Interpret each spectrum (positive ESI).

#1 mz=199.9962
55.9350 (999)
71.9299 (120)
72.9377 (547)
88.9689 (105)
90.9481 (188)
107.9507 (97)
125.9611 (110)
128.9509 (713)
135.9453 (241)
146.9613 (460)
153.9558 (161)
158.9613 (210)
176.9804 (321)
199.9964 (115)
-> Reads as inorganic or metal-containing ion. Estimated probability 0.80. Retention time: 410 s.

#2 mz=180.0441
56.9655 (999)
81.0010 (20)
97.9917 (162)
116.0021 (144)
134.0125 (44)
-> Probably not a sample metabolite as such: calcium adduct ion, CaC6H10N3O+. Estimated probability 0.90. Retention time: 413 s.

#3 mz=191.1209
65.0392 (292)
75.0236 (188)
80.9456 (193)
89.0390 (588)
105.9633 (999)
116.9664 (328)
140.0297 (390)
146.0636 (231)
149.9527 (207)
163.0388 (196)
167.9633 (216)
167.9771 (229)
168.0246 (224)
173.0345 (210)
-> Neutral losses: C2H7N to 146.0636. Retention time: 415 s.

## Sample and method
Source: Arabidopsis thaliana
Instrument: Q Exactive
Material: leaves
Time: 1 h after wounding
Genotype: sulfotransferase 2a mutant
Extract: methanol-water (1:1)
Treatment: wounding
Method: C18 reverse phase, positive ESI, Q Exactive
Setting: far-red enriched light
Data set: Athaliana WT mutant 0-6h positive mode
